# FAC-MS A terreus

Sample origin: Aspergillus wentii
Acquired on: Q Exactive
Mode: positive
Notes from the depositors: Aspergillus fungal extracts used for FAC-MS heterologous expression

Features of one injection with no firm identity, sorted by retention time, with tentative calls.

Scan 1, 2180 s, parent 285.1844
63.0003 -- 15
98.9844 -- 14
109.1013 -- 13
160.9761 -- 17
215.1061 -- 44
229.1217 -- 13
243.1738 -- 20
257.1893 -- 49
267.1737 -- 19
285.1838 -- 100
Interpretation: Small ions: 109.1013 C8H13+. No confident formula. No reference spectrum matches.

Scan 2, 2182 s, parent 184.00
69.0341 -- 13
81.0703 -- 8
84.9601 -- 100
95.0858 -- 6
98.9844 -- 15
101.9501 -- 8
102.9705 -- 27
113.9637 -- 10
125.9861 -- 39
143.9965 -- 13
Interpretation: No confident formula. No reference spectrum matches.

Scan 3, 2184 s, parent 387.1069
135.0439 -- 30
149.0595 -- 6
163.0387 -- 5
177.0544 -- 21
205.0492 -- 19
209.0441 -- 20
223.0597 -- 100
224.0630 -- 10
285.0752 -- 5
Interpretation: No confident formula. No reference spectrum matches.

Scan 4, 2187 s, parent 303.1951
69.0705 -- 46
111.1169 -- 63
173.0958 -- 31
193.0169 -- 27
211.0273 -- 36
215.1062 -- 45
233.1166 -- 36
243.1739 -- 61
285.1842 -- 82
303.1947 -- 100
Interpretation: Small ions: 111.1169 C8H15+. No confident formula. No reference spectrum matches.

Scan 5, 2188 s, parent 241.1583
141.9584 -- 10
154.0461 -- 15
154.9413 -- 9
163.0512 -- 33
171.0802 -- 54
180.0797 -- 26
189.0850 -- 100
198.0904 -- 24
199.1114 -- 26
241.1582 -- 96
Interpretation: No confident formula. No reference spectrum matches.

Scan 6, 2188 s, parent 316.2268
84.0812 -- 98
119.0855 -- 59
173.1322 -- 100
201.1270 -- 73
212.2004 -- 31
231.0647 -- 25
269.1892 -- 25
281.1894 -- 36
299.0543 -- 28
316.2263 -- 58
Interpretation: Small ions: 173.1322 C13H17+, 119.0855 C9H11+. No confident formula. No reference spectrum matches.

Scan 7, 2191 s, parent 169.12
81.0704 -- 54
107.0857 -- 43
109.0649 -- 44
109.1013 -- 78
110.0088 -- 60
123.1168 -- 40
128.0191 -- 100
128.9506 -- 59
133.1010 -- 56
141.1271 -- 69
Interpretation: Small ions: 109.0649 C7H9O+. No confident formula. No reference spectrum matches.

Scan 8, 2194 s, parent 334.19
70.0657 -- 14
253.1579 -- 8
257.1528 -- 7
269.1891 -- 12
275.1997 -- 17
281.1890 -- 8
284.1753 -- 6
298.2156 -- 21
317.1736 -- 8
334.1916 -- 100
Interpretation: Reads as calcium adduct ion (CaC18H32NS+).

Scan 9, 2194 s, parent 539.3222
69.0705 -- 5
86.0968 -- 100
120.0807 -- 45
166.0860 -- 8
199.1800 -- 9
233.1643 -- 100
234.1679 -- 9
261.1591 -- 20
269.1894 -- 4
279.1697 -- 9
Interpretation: Small ions: 166.0860 C9H12NO2+, 120.0807 C8H10N+. No confident formula. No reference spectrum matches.

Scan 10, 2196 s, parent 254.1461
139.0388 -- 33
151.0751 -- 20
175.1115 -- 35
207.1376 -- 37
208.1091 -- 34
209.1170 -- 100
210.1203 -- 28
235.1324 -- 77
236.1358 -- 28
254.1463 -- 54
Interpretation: No confident formula. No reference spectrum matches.

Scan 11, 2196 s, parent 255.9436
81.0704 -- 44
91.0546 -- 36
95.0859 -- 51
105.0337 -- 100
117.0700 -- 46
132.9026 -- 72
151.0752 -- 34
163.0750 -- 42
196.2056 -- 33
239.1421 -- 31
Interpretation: No confident formula. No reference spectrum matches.

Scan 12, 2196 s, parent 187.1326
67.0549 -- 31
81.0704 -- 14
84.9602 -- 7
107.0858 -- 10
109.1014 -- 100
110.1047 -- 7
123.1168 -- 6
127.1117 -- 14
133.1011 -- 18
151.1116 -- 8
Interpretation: Small ions: 127.1117 C8H15O+, 123.1168 C9H15+, 109.1014 C8H13+. No confident formula. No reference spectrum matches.

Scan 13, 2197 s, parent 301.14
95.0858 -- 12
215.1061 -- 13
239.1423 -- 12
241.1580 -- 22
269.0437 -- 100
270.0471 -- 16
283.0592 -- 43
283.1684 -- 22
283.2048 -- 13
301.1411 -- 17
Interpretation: Small ions: 95.0858 C7H11+. No confident formula. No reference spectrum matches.

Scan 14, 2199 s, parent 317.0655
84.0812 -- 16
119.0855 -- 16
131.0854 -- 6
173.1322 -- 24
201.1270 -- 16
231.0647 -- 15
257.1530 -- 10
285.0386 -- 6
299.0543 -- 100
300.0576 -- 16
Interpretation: Small ions: 131.0854 C10H11+. No confident formula. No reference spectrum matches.

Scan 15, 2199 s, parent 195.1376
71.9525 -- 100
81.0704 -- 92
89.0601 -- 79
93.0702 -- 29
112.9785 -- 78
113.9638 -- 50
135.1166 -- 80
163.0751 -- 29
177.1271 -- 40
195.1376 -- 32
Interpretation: Small ions: 135.1166 C10H15+. No confident formula. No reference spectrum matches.

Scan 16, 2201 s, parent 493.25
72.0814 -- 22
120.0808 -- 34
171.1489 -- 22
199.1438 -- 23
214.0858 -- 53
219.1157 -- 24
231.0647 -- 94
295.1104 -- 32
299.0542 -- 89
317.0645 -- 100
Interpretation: Small ions: 171.1489 C9H19N2O+, 120.0808 C8H10N+. No confident formula. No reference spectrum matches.

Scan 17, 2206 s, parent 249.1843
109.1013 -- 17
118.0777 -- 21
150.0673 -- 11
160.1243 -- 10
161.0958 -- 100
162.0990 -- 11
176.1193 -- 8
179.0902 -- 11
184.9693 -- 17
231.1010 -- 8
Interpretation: Small ions: 109.1013 C8H13+. No confident formula. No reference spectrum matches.

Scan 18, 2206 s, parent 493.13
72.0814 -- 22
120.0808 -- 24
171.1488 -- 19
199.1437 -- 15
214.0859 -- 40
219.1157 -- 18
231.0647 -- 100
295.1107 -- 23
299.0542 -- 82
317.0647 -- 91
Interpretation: Small ions: 171.1488 C9H19N2O+, 120.0808 C8H10N+. No confident formula. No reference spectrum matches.

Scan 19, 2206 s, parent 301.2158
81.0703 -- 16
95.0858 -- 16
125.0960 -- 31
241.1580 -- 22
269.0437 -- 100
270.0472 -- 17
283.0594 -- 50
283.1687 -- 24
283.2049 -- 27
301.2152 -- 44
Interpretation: Small ions: 125.0960 C8H13O+, 95.0858 C7H11+. No confident formula. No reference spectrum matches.

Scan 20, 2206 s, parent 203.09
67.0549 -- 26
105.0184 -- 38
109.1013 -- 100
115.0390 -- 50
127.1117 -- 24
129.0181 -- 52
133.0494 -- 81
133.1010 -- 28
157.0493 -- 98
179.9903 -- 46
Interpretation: Small ions: 157.0493 C7H9O4+, 133.1010 C10H13+, 133.0494 C5H9O4+, 129.0181 C5H5O4+, 127.1117 C8H15O+, 115.0390 C5H7O3+, 105.0184 C3H5O4+. No confident formula. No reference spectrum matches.

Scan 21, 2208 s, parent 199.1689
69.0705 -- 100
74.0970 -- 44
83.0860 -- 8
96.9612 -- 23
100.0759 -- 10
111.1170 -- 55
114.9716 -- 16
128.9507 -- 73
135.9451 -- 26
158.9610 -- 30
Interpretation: Small ions: 111.1170 C8H15+. No confident formula. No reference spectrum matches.

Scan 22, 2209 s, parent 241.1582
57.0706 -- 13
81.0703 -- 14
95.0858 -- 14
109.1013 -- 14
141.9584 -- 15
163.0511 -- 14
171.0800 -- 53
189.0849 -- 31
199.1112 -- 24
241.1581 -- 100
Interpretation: Small ions: 109.1013 C8H13+, 95.0858 C7H11+. No confident formula. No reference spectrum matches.

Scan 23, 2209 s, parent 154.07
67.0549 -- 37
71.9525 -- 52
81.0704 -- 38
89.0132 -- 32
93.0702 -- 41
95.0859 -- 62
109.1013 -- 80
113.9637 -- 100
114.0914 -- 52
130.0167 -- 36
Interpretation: Small ions: 95.0859 C7H11+, 93.0702 C7H9+. No confident formula. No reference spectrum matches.

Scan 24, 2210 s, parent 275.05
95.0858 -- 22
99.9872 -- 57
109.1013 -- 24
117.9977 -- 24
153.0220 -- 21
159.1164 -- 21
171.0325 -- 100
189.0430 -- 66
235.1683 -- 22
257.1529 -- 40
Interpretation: No confident formula. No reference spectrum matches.

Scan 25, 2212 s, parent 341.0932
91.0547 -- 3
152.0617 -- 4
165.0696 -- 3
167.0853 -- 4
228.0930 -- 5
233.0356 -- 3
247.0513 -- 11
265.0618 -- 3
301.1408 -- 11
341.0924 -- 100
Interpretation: No confident formula. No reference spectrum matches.

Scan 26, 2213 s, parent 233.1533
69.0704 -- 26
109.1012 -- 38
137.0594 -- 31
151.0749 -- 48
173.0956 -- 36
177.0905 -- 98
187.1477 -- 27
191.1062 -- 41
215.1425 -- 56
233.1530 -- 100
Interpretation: Small ions: 109.1012 C8H13+. No confident formula. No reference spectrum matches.

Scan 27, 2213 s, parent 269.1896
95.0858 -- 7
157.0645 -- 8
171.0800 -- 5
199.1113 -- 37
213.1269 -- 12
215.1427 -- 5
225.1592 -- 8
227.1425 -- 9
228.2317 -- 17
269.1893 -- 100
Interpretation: Small ions: 95.0858 C7H11+. No confident formula. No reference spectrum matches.

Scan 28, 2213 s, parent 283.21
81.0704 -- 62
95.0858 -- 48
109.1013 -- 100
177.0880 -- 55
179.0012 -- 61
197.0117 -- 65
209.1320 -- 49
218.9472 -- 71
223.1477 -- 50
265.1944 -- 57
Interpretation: Small ions: 109.1013 C8H13+, 95.0858 C7H11+. No confident formula. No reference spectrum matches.

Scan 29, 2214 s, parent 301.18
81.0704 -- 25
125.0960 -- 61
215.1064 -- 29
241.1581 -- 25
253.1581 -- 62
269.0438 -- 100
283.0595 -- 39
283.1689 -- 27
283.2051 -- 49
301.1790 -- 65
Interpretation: Reads as calcium adduct ion (CaC11H30N2O3Na+).

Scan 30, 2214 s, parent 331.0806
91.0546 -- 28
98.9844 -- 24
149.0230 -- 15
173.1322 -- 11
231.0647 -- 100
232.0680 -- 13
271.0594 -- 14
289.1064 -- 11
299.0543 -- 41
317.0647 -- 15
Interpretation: No confident formula. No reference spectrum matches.
